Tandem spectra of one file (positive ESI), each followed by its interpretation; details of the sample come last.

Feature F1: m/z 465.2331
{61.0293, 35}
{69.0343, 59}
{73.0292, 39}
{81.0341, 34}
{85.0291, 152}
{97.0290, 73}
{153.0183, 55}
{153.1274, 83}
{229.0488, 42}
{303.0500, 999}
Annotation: Tentative composition C21H37O11+. Some main peaks are unassigned, so the spectrum may be mixed. CE 27.5.

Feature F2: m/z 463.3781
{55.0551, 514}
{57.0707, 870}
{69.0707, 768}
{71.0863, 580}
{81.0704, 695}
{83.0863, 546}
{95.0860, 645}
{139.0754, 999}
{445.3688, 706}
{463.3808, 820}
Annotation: C29H51O4+; most likely C29H50O4 as [M+H]+. No structure assigned. CE 27.5.
Possible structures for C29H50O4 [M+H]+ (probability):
- CC1=C(CCC(C)(O)CCCC(C)CCCC(C)CCCC(C)C)C(=O)C2(C)OC2(C)C1=O, p=0.08
- CC1=C2CCC(C)(CCCC(C)CCCC(C)CCCC(C)C)OC23OC3(C)C(C)(O)C1=O, p=0.06
- CC1=C(C)C(=O)C2(CCC(C)(O)CCCC(C)CCCC(C)CCCC(C)C)OC2(C)C1=O, p=0.05
- Alpha-Tocospiro A, CC(=O)C1(O)C(C)=C(C)C(=O)C12CCC(C)(CCCC(C)CCCC(C)CCCC(C)C)O2, p=0.04
- other, p=0.77

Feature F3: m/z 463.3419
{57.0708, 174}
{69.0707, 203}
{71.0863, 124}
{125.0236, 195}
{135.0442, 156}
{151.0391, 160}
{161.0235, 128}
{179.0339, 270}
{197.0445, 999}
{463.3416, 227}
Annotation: Tentative composition C28H47O5+. CE 27.5.
Possible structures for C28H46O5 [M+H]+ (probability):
- COC1=C(OC)C(=O)C(CC=C(C)CCCC(C)CCCC(C)CCCC(C)C)=C(O)C1=O, p=0.10
- other, p=0.90

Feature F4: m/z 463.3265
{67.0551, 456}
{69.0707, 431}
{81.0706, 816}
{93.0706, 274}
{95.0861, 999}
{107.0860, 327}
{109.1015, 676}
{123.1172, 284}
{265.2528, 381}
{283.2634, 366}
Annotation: Precursor loses C6H12O6 to 283.2634. Low-mass fragments fit 109.1015 C8H13+, 107.0860 C8H11+, 95.0861 C7H11+. CE 27.5.

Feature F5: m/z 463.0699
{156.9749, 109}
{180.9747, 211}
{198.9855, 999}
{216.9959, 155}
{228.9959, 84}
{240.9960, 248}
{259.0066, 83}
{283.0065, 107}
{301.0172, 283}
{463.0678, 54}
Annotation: Candidate ion formulas, none certain: C15H20NaO15+ 0.14. Precursor loses C6H10O5 to 301.0172, C6H12O6 to 283.0065. CE 27.5.

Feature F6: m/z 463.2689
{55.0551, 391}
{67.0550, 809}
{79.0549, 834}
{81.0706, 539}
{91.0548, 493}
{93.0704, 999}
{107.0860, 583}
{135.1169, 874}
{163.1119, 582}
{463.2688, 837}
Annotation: Tentative composition C26H39O7+. This spectrum alone may not be enough to confirm it. CE 27.5.

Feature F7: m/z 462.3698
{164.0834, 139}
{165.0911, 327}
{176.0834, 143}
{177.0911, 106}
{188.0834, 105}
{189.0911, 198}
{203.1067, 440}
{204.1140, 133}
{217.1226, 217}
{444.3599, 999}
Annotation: Candidate ion formulas, none certain: C27H48N3O3+ 0.51; C25H53NO4P+ 0.47. The first would be C27H47N3O3 as [M+H]+. Precursor loses H2O to 444.3599. CE 27.5.

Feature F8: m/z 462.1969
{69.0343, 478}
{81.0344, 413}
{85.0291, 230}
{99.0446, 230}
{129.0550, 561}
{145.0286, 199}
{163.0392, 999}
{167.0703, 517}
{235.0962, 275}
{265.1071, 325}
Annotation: Tentative composition C20H32NO11+. CE 27.5.

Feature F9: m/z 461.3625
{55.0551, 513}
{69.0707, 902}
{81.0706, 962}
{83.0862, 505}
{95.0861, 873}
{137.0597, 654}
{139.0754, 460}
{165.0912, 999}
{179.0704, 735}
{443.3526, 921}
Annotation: Precursor loses H2O to 443.3526. Low-mass fragments fit 165.0912 C10H13O2+, 95.0861 C7H11+, 83.0862 C6H11+. CE 27.5.

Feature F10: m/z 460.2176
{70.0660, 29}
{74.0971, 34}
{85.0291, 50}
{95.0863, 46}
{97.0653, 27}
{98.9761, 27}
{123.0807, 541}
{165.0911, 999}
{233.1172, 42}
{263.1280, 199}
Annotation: Tentative composition C21H34NO10+. CE 27.5.

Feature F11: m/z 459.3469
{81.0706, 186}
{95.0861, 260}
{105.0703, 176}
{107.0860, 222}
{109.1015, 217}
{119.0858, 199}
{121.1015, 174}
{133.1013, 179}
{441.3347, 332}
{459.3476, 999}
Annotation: C29H47O4+; most likely C29H46O4 as [M+H]+. No structure assigned. Class: Prenol lipids. CE 27.5.

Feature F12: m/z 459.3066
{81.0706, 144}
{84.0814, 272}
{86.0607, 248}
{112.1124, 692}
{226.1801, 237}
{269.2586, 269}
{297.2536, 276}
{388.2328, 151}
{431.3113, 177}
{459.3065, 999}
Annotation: Tentative composition C23H43N2O7+. CE 27.5.

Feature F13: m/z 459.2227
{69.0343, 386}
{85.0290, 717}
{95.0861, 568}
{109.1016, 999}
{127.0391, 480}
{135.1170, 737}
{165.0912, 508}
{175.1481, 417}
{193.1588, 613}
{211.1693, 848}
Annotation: Tentatively CC1=CC(=O)CC(C)(C)C1CCC(C)OC1OC(COC(=O)CC(=O)O)C(O)C(O)C1O or a related isomer (C22H34O10, [M+H]+). CE 27.5.
Possible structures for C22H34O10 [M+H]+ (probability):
- CC1=CC(=O)CC(C)(C)C1CCC(C)OC1OC(COC(=O)CC(=O)O)C(O)C(O)C1O, p=0.65
- other, p=0.35

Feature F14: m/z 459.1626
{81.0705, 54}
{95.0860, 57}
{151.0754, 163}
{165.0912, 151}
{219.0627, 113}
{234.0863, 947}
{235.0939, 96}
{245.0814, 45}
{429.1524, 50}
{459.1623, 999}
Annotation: Tentative composition C22H28NaO9+. CE 27.5.

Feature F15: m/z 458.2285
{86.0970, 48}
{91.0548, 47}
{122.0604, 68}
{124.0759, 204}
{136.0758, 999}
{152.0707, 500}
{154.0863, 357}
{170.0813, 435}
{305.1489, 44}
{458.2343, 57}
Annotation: Candidate ion formulas, none certain: C24H32N3O6+ 0.89. The first would be C24H31N3O6 as [M+H]+. Low-mass fragments fit 170.0813 C8H12NO3+, 152.0707 C8H10NO2+, 136.0758 C8H10NO+. Commonly read as 136.0758 (tyrosine immonium), though other structures fit. CE 27.5.

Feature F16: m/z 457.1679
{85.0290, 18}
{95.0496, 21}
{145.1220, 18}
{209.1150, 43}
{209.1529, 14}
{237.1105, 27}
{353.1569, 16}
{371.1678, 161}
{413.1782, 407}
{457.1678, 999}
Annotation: C19H30NaO11+; most likely C19H30O11 as [M+Na]+. No structure assigned. CE 27.5.

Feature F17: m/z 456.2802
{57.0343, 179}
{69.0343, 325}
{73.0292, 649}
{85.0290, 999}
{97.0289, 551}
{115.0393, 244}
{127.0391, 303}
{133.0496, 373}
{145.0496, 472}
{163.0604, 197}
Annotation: Tentatively CCCCCCCCOC1OC(COC2OC(C)C(O)C(O)C2O)C(O)C(O)C1O or a related isomer (C20H38O10, [M+NH4]+). Class: Fatty Acyls. CE 27.5.

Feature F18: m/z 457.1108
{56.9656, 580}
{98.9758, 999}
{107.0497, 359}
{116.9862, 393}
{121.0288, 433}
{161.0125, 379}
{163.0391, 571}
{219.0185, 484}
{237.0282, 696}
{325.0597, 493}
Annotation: Low-mass fragments fit 107.0497 C7H7O+. CE 27.5.

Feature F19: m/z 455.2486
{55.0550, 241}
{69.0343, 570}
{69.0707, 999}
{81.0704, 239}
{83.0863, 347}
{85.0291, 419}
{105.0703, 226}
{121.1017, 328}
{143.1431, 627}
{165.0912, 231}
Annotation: Low-mass fragments fit 143.1431 C9H19O+, 121.1017 C9H13+, 81.0704 C6H9+. CE 27.5.

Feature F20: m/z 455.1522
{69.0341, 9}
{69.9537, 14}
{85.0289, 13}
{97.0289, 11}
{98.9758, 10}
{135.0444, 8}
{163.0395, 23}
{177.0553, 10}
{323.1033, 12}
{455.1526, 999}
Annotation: Low-mass fragments fit 97.0289 C5H5O2+, 85.0289 C4H5O2+. CE 27.5.

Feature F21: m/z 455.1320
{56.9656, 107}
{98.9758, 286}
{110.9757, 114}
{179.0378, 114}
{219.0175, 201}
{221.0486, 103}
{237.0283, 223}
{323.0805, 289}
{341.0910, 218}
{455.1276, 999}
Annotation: No confident match or formula. CE 27.5.

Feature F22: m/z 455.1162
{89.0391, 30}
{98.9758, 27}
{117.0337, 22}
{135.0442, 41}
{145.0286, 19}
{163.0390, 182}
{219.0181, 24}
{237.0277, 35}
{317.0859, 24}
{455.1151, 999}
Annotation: Low-mass fragments fit 89.0391 C7H5+. CE 27.5.

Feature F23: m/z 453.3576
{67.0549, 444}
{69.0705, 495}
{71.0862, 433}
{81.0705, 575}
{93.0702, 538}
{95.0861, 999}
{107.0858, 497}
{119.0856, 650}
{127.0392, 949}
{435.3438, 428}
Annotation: Tentative composition C27H49O5+. CE 27.5.

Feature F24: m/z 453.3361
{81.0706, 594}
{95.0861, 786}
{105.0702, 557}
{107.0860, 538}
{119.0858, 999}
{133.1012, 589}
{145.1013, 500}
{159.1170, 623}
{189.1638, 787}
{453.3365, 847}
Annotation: Tentatively C=C(C)C1CCC2(C(=O)O)CCC3(C)C(CCC4C5(C)CCC(=O)C(C)(C)C5C(O)CC43C)C12 or a related isomer (C30H46O4, [M+H-H2O]+). CE 27.5.
Possible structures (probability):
- C=C(C)C1CCC2(C(=O)O)CCC3(C)C(CCC4C5(C)CCC(=O)C(C)(C)C5C(O)CC43C)C12 as [M+H-H2O]+, p=0.33
- CC(C)C1C2CC3(CCC4(C)C(=CCC5C6(C)CCC(=O)C(C)(C)C6CCC54C)C13)C(=O)O2 as [M+H]+, p=0.04
- other, p=0.63

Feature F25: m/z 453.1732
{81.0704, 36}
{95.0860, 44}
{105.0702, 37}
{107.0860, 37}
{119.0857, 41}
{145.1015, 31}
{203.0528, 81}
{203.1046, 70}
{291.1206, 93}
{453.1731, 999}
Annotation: Tentative composition C20H30NaO10+. CE 27.5.

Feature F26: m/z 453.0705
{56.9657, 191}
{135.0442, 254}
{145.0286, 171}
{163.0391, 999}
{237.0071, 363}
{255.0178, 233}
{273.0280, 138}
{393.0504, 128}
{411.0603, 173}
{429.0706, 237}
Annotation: Reads as calcium adduct ion (CaC18H21O11+). CE 27.5.

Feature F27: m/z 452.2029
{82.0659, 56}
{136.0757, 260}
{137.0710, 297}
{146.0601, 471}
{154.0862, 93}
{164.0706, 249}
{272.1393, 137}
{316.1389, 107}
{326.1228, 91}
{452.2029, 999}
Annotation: Tentative composition C21H30N3O8+. CE 27.5.

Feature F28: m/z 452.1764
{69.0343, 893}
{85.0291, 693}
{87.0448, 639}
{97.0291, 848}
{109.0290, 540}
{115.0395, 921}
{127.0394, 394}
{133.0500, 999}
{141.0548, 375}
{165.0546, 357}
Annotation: Tentatively COc1cc(OC2OC(COC3OCC(O)(CO)C3O)C(O)C(O)C2O)ccc1O or a related isomer (C18H26O12, [M+NH4]+). CE 27.5.
Possible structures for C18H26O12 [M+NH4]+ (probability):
- COc1cc(OC2OC(COC3OCC(O)(CO)C3O)C(O)C(O)C2O)ccc1O, p=0.32
- COc1cc(OC2OC(CO)C(O)C(O)C2OC2OCC(O)(CO)C2O)ccc1O, p=0.05
- other, p=0.63

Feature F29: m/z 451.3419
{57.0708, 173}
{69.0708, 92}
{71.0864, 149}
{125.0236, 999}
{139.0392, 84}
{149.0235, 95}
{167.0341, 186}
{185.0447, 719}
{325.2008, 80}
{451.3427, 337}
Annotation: Tentative composition C27H47O5+. CE 27.5.

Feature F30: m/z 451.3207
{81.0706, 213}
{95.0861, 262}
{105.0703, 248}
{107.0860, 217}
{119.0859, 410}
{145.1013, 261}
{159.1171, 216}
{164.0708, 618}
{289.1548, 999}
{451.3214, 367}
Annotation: Low-mass fragments fit 145.1013 C11H13+, 119.0859 C9H11+, 95.0861 C7H11+. CE 27.5.

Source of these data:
Species named by the depositors: Ilex latifolia
Instrument: Q Exactive
Study: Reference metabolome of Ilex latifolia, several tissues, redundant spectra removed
